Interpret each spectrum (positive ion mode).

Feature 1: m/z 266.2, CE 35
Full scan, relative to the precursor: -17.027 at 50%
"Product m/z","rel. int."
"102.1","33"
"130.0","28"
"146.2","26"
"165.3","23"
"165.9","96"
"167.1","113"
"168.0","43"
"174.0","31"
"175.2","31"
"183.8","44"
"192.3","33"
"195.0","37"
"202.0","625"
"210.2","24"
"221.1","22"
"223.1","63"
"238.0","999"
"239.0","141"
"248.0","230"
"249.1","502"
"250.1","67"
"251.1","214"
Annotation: Ion formula probably C13H32NO4+. This spectrum alone may not be enough to confirm it. tR 8.2 min.

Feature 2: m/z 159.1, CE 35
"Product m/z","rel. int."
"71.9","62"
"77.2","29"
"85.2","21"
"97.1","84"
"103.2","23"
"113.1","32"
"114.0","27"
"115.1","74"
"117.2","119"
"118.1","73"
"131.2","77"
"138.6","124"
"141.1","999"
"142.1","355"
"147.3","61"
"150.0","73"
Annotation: Ion formula probably C7H15N2O2+. This spectrum alone may not be enough to confirm it. tR 8.5 min.

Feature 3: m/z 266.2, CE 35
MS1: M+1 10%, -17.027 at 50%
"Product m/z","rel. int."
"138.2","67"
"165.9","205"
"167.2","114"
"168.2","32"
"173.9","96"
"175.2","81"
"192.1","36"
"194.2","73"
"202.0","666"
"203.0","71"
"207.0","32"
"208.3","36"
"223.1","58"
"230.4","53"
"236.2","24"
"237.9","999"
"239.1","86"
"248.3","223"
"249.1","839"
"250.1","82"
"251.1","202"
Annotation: Ion formula probably C13H32NO4+. This spectrum alone may not be enough to confirm it. tR 8.7 min.

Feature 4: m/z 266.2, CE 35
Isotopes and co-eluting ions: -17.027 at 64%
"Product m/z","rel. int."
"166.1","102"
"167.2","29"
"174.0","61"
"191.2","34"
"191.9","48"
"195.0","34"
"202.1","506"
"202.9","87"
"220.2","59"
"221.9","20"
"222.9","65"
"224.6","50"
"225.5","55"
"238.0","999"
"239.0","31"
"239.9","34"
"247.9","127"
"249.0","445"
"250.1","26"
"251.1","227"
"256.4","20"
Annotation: Ion formula probably C13H32NO4+. This spectrum alone may not be enough to confirm it. tR 10.5 min.

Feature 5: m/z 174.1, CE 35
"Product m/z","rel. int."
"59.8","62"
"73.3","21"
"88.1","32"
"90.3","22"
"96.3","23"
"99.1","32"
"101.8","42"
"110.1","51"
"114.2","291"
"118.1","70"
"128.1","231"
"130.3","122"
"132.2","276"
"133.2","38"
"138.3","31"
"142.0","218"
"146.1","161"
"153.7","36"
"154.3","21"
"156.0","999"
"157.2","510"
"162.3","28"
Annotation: Ion formula probably C9H20NS+. This spectrum alone may not be enough to confirm it. tR 12.1 min.

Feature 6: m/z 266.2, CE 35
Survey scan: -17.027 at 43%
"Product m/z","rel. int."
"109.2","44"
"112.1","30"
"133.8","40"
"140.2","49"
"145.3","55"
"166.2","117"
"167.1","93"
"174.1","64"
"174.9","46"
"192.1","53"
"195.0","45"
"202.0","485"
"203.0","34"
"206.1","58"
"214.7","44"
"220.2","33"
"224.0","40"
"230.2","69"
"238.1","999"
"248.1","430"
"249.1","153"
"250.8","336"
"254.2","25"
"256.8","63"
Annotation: Ion formula probably C13H32NO4+. This spectrum alone may not be enough to confirm it. tR 13.9 min.

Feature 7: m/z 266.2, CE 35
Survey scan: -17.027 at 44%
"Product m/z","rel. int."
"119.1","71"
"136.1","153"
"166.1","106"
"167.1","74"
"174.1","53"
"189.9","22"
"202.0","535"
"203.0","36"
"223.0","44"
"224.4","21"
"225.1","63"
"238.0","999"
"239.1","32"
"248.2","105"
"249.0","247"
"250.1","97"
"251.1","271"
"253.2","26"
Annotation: Ion formula probably C13H32NO4+. This spectrum alone may not be enough to confirm it. tR 15.4 min.

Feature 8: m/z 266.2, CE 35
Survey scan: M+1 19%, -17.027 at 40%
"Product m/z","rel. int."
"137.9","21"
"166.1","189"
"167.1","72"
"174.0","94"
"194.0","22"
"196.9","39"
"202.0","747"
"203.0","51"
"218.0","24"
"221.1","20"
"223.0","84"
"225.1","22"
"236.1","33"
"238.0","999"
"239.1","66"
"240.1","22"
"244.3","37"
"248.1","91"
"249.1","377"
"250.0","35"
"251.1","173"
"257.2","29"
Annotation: Ion formula probably C13H32NO4+. This spectrum alone may not be enough to confirm it. tR 15.9 min.

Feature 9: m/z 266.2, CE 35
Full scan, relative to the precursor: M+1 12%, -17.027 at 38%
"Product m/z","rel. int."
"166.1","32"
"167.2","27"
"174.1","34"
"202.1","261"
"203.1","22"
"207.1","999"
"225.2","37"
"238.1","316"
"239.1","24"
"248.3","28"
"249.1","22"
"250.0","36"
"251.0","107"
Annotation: Ion formula probably C13H32NO4+. This spectrum alone may not be enough to confirm it. tR 17.0 min.

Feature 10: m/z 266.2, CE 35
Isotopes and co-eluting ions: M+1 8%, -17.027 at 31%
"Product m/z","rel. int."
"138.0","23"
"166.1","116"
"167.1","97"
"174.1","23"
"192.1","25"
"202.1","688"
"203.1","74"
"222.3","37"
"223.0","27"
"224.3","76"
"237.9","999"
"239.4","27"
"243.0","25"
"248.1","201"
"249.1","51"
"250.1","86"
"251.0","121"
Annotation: Ion formula probably C13H32NO4+. This spectrum alone may not be enough to confirm it. tR 17.5 min.

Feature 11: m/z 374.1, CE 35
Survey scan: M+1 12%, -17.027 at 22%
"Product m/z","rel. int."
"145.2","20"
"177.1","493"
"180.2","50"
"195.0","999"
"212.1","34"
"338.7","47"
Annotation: Ion formula probably C16H24NO9+. This spectrum alone may not be enough to confirm it. Confidence 0.69. tR 17.7 min.

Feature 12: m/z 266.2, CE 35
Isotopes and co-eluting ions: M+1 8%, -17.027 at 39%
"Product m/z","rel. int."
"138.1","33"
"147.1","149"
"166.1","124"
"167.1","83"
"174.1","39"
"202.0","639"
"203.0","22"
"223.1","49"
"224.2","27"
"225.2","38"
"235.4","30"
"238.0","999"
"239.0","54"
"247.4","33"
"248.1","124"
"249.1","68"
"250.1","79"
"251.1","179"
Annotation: Ion formula probably C13H32NO4+. This spectrum alone may not be enough to confirm it. tR 18.1 min.

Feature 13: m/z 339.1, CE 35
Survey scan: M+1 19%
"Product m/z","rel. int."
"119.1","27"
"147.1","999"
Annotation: Ion formula probably C16H19O8+. This spectrum alone may not be enough to confirm it. Confidence 0.78. tR 18.4 min.
Possible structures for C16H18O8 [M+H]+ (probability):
  O=C(C=Cc1ccc(O)cc1)OC1CC(O)(C(=O)O)CC(O)C1O 16%
  4-P-Coumaroylquinic acid, O=C(C=Cc1ccc(O)cc1)OC1C(O)CC(O)(C(=O)O)CC1O 7%
  O=C(C=Cc1ccc(O)cc1)OC1(C(=O)O)CC(O)C(O)C(O)C1 3%
  O=C(C=Cc1ccc(O)cc1)OC(=O)C1(O)CC(O)C(O)C(O)C1 3%
  not listed 71%

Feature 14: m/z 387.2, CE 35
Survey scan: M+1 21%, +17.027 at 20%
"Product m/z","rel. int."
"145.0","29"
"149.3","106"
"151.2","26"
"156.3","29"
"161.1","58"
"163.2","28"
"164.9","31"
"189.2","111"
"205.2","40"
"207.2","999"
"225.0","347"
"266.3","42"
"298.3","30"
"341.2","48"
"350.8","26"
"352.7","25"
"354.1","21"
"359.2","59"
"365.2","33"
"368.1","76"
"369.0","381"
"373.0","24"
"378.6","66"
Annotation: Ion formula probably C19H31O8+. This spectrum alone may not be enough to confirm it. Confidence 0.82. tR 19.5 min.
Possible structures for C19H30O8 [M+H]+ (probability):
  CC(=O)C=CC12OC1(C)CC(OC1OC(CO)C(O)C(O)C1O)CC2(C)C 12%
  CC(=O)C=CC12OC(CC1(C)C)CC2(C)OC1OC(CO)C(O)C(O)C1O 3%
  not listed 85%

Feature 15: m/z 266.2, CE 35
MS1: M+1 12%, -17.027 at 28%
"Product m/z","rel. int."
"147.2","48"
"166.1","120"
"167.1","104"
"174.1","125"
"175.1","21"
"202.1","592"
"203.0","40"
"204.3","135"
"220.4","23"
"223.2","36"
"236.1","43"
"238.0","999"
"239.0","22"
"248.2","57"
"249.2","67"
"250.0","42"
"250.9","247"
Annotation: Ion formula probably C13H32NO4+. This spectrum alone may not be enough to confirm it. tR 19.7 min.

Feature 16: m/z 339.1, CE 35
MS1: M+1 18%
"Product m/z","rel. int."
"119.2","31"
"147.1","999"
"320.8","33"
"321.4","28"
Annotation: Ion formula probably C16H19O8+. This spectrum alone may not be enough to confirm it. tR 20.3 min.
